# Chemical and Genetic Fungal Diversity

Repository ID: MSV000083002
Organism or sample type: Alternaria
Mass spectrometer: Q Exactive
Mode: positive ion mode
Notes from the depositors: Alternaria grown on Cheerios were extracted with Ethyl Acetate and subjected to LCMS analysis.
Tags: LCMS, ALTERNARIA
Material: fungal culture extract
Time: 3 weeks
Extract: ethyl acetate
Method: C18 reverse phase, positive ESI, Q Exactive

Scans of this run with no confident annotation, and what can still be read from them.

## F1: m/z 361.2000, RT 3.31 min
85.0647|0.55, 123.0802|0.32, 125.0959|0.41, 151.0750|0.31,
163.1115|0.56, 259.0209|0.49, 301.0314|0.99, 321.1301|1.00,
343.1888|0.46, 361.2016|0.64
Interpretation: Losses from the precursor: H2O to 343.1888. Fragment formulas: 343.1888 C21H27O4+, 163.1115 C11H15O+, 85.0647 C5H9O+. Composition C21H29O5+; not identified further. (p = 0.98).
Possible structures (probability): 0.06 Tricycloalterfurene B, CC(=CC1CC2(C)OC3=C(CC2O1)C(=O)CCC3O)CC=CC(C)(C)OO as [M+H-H2O]+; 0.04 Tricycloalternarene N, CC(=CCCC(C)C1=CCC2(C)OC3=C(CC12)C(=O)C(O)CC3)C(=O)O as [M+H]+; 0.90 none of these

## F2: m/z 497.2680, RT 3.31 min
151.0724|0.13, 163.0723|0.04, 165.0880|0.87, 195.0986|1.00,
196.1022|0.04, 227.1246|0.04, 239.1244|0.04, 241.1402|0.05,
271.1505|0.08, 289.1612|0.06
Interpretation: Formula: undetermined. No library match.

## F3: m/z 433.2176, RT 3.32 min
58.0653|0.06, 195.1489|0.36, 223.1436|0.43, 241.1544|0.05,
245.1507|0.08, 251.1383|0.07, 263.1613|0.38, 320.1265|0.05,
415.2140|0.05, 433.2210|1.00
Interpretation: Best ion formula, uncertain: C22H34NaO7+. A better scan would help confirm this.

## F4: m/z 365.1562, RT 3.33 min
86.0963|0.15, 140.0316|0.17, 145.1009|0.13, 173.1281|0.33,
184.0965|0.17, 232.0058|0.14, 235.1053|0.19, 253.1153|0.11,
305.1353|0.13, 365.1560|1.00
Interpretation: Losses from the precursor: C2H4O2 to 305.1353. By mass alone: 173.1281 C8H17N2O2+, 145.1009 C11H13+, 86.0963 C5H12N+. Formula: undetermined. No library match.

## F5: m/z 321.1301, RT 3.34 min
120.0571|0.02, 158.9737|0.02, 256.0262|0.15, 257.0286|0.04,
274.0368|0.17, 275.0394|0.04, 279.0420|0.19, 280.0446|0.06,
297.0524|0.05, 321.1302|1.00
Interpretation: Composition C15H22NaO6+; not identified further. This ion alone may not settle the call.

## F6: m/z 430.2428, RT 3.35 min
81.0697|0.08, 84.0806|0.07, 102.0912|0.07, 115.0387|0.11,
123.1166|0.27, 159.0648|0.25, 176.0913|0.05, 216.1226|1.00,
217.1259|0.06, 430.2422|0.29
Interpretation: [M+H]+ of C21H35NO8, probably COC(=O)CCC(=O)OCCN1C(C)(C)CC(OC(=O)CCC(=O)OC)CC1(C)C. (p = 0.78).
Possible structures for C21H35NO8 [M+H]+ (probability): 0.78 COC(=O)CCC(=O)OCCN1C(C)(C)CC(OC(=O)CCC(=O)OC)CC1(C)C; 0.22 none of these

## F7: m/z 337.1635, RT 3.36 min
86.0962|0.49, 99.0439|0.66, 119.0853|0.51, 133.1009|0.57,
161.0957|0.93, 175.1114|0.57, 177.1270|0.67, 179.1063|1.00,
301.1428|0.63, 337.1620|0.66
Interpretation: Losses from the precursor: 2 H2O to 301.1428, C6H10O5 to 175.1114. By mass alone: 133.1009 C10H13+, 119.0853 C9H11+, 99.0439 C5H7O2+, 86.0962 C5H12N+. Formula: undetermined. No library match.

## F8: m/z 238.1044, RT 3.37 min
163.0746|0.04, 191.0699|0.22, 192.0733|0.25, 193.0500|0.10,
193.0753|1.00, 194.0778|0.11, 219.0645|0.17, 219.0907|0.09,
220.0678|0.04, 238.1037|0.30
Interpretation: Composition C10H17NNaO4+; not identified further. This ion alone may not settle the call.
